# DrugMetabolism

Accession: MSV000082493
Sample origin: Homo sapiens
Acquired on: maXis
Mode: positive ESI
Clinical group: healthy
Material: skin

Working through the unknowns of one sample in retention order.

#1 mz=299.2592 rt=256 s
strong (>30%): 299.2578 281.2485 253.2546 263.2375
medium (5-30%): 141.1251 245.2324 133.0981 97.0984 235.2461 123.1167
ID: Mass differences fit H2O to 281.2485, 2 H2O to 263.2375, CH2O2 to 253.2546. Ion formula probably C18H35O3+.

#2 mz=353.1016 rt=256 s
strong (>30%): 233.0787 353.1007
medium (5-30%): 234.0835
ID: Likely formula C18H18O6 ([M+Na]+, ion C18H18NaO6+). (p = 0.90).
Chance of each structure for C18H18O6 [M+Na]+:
O=C(OCCOCCOC(=O)c1ccccc1O)c1ccccc1 (in silico) 0.22
not listed 0.78

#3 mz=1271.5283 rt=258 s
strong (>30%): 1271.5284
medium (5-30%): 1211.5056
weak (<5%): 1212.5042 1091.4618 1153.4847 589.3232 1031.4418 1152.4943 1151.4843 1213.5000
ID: Mass differences fit C2H4O2 to 1211.5056, C6H12O6 to 1091.4618.

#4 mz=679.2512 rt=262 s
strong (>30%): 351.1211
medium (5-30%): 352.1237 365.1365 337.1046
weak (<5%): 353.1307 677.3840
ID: Ion formula probably C38H40NaO10+. (p = 0.60)

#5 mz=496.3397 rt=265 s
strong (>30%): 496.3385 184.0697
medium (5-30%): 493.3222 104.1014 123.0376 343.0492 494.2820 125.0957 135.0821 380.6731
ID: Composition C24H51NO7P+; not identified further. A better scan would help confirm this.

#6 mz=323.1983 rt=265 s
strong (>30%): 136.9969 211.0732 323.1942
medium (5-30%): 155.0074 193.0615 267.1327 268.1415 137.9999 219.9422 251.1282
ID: Mass differences fit C4H8 to 267.1327. Ion formula probably C15H32O5P+. A better scan would help confirm this.

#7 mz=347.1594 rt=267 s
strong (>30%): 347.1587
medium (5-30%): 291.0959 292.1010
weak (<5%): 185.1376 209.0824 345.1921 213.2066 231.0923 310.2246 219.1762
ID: Mass differences fit C4H8 to 291.0959. Ion formula probably C14H29NaO6P+. A better scan would help confirm this.

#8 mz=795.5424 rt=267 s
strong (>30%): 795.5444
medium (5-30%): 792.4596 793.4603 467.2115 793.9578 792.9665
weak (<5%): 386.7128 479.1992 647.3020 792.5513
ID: Composition C39H80NaO14+; not identified further. Another ion of the same compound would help confirm this.

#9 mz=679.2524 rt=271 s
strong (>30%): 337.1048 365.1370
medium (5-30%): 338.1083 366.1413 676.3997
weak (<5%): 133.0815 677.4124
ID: Ion formula probably C38H40NaO10+. Another ion of the same compound would help confirm this. (p = 0.55)

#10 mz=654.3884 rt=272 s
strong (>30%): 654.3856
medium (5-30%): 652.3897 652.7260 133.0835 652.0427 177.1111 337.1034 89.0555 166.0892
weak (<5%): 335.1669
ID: No annotation.

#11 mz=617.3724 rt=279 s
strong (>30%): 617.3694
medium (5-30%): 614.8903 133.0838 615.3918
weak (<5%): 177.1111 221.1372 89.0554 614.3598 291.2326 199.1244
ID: Ion formula probably C28H57O14+. A better scan would help confirm this.

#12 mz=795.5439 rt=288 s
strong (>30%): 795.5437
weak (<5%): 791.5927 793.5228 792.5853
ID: Ion formula probably C39H80NaO14+. Another ion of the same compound would help confirm this.

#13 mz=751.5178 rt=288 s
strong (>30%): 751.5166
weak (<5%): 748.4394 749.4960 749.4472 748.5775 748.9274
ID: Composition C37H76NaO13+; not identified further. Another ion of the same compound would help confirm this.

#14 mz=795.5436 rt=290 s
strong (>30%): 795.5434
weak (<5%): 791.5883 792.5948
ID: Ion formula probably C39H80NaO14+. Another ion of the same compound would help confirm this.

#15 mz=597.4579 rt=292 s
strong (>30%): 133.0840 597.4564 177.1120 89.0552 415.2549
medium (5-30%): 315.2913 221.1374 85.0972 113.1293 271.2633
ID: Likely formula C31H64O10 ([M+H]+, ion C31H65O10+). Likely class: Organooxygen compounds. (p = 0.84).
Chance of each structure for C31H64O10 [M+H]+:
CCCCCCCCCCCCCOCCOCCOCCOCCOCCOCCOCCOCCOCCO 0.35
CCCCCCCCCCC(C)COCCOCCOCCOCCOCCOCCOCCOCCOCCO 0.04
CC(C)CCCCCCCCCCOCCOCCOCCOCCOCCOCCOCCOCCOCCO 0.04
CCCCCCCC(CCCCC)OCCOCCOCCOCCOCCOCCOCCOCCOCCO 0.03
not listed 0.54

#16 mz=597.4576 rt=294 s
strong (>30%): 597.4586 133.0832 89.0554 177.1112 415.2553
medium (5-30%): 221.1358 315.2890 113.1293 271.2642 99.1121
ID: Likely formula C31H64O10 ([M+H]+, ion C31H65O10+).

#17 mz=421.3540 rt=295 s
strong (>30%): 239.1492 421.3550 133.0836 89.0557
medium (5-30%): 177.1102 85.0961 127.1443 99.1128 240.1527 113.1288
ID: Composition C23H49O6+; not identified further. A better scan would help confirm this.

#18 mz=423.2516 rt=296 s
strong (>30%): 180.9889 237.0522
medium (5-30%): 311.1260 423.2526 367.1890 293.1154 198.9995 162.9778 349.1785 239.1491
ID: Mass differences fit C4H8 to 367.1890. [M+H]+ of C20H39O7P, probably dibutyl 2-dibutoxyphosphorylbutanedioate, CCCCOC(=O)CC(C(=O)OCCCC)P(=O)(OCCCC)OCCCC. (p = 0.76).
Chance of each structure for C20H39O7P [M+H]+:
dibutyl 2-dibutoxyphosphorylbutanedioate, CCCCOC(=O)CC(C(=O)OCCCC)P(=O)(OCCCC)OCCCC 0.76
not listed 0.24

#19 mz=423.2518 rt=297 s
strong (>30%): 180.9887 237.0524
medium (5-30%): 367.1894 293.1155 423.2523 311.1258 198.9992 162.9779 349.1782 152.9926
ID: Mass differences fit C4H8 to 367.1894. [M+H]+ of C20H39O7P, probably dibutyl 2-dibutoxyphosphorylbutanedioate, CCCCOC(=O)CC(C(=O)OCCCC)P(=O)(OCCCC)OCCCC. (p = 0.76).
Chance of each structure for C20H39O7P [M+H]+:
dibutyl 2-dibutoxyphosphorylbutanedioate, CCCCOC(=O)CC(C(=O)OCCCC)P(=O)(OCCCC)OCCCC 0.76
not listed 0.24

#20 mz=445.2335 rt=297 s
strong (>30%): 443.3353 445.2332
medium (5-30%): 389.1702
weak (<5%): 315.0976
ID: Ion formula probably C20H39NaO7P+. Much of the strong signal is not assigned to this ion.

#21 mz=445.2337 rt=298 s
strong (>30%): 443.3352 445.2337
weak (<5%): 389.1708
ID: Composition C20H39NaO7P+; not identified further. Another ion of the same compound would help confirm this. Much of the strong signal is not assigned to this ion.

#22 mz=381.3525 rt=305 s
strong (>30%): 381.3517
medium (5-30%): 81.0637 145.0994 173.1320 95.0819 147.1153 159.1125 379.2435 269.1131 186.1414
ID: Ion formula probably C28H45+. A better scan would help confirm this.

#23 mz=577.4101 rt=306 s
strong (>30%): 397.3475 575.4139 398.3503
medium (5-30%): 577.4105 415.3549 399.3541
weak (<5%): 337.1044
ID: Mass differences fit C6H10O5 to 415.3549, C6H12O6 to 397.3475. Ion formula probably C34H57O7+. A better scan would help confirm this. (p = 0.78).
Chance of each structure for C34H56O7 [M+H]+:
CC1CCC2(CC3CC4C5CCC6CC(OC7OC(CO)C(O)C(O)C7O)CCC6(C)C5CCC4(C)C3C2C)OC1 0.16
CC(C)C(C)CCC(C)C1CCC2C3CC=C4CC(OC5OC(CO)C(O)C(O)C5O)CCC4(C)C3C(=O)CC12C 0.10
not listed 0.74

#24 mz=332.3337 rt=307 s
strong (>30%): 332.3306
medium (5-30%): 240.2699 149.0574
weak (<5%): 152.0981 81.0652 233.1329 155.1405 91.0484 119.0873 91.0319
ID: Tentatively Benzyl-dimethyl-tetradecylammonium, CCCCCCCCCCCCCC[N+](C)(C)Cc1ccccc1 or a related isomer (C23H42N, [M]+). (p = 0.55).
Chance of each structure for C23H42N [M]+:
Benzyl-dimethyl-tetradecylammonium, CCCCCCCCCCCCCC[N+](C)(C)Cc1ccccc1 0.33
not listed 0.67

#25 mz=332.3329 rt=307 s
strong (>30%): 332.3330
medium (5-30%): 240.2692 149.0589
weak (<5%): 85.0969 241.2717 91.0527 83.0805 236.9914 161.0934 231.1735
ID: [M]+ of C23H42N; probably Benzyl-dimethyl-tetradecylammonium, CCCCCCCCCCCCCC[N+](C)(C)Cc1ccccc1 or a near isomer. (p = 0.83).
Chance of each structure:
Benzyl-dimethyl-tetradecylammonium, CCCCCCCCCCCCCC[N+](C)(C)Cc1ccccc1 as [M]+ 0.33
N-benzylhexadecan-1-amine, CCCCCCCCCCCCCCCCNCc1ccccc1 as [M+H]+ 0.03
not listed 0.64

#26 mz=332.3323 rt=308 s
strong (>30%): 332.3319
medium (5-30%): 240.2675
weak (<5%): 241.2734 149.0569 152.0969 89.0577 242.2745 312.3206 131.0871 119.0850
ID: [M]+ of C23H42N; probably Benzyl-dimethyl-tetradecylammonium, CCCCCCCCCCCCCC[N+](C)(C)Cc1ccccc1 or a near isomer. Likely class: Benzene and substituted derivatives. (p = 0.83).
Chance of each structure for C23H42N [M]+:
Benzyl-dimethyl-tetradecylammonium, CCCCCCCCCCCCCC[N+](C)(C)Cc1ccccc1 0.42
not listed 0.58

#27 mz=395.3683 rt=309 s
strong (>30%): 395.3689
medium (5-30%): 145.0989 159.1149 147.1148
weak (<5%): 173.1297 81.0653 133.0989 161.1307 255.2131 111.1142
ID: Ion formula probably C29H47+. Likely class: Steroids and steroid derivatives. (p = 0.88).
Chance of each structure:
Ikshusterol, CCC(CCC(C)C1CCC2C3C(O)C=C4CC(O)CCC4(C)C3CCC12C)C(C)C as [M+H-2H2O]+ 0.19
Stigmast-4-ene-3,6-diol, CCC(CCC(C)C1CCC2C3CC(O)C4=CC(O)CCC4(C)C3CCC12C)C(C)C as [M+H-2H2O]+ 0.04
CCC(CCC(C)C1CCC2C3C=CC4=CC=CCC4(C)C3CCC12C)C(C)C as [M+H]+ 0.04
not listed 0.73

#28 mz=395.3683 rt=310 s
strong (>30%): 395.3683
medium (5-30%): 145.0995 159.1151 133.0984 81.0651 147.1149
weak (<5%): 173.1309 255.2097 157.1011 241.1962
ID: Ion formula probably C29H47+. Likely class: Steroids and steroid derivatives. (p = 0.88).
Chance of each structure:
Ikshusterol, CCC(CCC(C)C1CCC2C3C(O)C=C4CC(O)CCC4(C)C3CCC12C)C(C)C as [M+H-2H2O]+ 0.19
Stigmast-4-ene-3,6-diol, CCC(CCC(C)C1CCC2C3CC(O)C4=CC(O)CCC4(C)C3CCC12C)C(C)C as [M+H-2H2O]+ 0.04
CCC(CCC(C)C1CCC2C3C=CC4=CC=CCC4(C)C3CCC12C)C(C)C as [M+H]+ 0.04
not listed 0.73

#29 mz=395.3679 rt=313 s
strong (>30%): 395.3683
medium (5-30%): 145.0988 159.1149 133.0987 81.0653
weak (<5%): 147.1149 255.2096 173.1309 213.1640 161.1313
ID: Ion formula probably C29H47+. Likely class: Steroids and steroid derivatives. (p = 0.88).
Chance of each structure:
Ikshusterol, CCC(CCC(C)C1CCC2C3C(O)C=C4CC(O)CCC4(C)C3CCC12C)C(C)C as [M+H-2H2O]+ 0.19
Stigmast-4-ene-3,6-diol, CCC(CCC(C)C1CCC2C3CC(O)C4=CC(O)CCC4(C)C3CCC12C)C(C)C as [M+H-2H2O]+ 0.04
CCC(CCC(C)C1CCC2C3C=CC4=CC=CCC4(C)C3CCC12C)C(C)C as [M+H]+ 0.04
not listed 0.73

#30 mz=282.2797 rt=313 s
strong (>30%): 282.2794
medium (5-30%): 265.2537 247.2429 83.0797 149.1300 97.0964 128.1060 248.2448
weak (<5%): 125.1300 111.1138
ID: Mass differences fit NH3 to 265.2537, H2O + NH3 to 247.2429. Lipid FA 18:1 amide (C18H35NO, [M+H]+); chains and positions are not fixed.
